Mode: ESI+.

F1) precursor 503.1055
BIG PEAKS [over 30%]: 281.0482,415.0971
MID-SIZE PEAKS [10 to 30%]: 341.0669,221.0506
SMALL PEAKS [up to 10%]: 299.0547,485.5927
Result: Reads as siloxane background ion. This scan alone may not settle the call. Confidence 0.93. Retention time: 3290 s.

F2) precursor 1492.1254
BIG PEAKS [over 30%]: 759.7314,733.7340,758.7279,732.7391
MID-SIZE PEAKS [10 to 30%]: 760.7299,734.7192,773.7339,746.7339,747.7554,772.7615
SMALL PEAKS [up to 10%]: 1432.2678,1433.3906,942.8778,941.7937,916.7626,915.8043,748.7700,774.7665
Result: Ion formula probably C82H161N2O16P2+. Another ion of the same compound would help confirm this. Much of the strong signal is not assigned to this ion. Retention time: 3220 s.

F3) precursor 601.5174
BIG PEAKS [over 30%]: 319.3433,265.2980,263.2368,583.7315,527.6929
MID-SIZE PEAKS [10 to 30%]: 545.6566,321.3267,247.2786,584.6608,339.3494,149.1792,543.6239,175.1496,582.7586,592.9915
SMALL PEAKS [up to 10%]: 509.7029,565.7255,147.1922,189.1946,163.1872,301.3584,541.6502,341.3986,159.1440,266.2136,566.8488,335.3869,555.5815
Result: Ion formula probably C39H69O4+. Retention time: 3275 s.

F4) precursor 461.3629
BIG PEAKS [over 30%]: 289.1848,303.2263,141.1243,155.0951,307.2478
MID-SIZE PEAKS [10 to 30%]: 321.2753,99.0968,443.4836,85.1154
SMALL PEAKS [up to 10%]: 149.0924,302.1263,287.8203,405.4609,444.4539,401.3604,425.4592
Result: The ion is C29H49O4+. This scan alone may not settle the call. Much of the strong signal is not assigned to this ion. Retention time: 3223 s.

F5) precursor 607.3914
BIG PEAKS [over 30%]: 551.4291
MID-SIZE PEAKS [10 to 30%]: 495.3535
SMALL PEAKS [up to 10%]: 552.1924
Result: Ion formula probably C38H56O4P+. This scan alone may not settle the call. Much of the strong signal is not assigned to this ion. Retention time: 3234 s.

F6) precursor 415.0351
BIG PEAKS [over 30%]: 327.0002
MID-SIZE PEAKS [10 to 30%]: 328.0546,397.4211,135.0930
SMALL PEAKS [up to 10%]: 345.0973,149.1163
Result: Reads as inorganic or metal-containing ion. This scan alone may not settle the call. Confidence 0.78. Retention time: 3290 s.

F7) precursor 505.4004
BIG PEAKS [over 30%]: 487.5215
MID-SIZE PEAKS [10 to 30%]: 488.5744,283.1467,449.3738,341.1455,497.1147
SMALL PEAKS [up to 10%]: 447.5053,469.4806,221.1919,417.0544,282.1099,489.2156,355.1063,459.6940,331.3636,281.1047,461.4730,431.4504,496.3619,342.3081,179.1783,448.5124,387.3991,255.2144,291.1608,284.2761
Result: Ion formula probably C30H53N2O4+. This scan alone may not settle the call. Much of the strong signal is not assigned to this ion. Retention time: 3259 s.

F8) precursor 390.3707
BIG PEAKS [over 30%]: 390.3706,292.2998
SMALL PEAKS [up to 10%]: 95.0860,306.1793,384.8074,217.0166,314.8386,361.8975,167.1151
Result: Low-mass fragments fit 95.0860 C7H11+. Formula candidates: C26H48NO+ (50% of fragment height). Retention time: 3244 s.

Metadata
Organism or sample type: Homo sapiens
Acquired on: LTQ Orbitrap Velos
Material: primary lung fibroblasts
Method: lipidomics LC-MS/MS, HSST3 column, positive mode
Treatment: mock infection (control)
Time: 48 h
Dataset: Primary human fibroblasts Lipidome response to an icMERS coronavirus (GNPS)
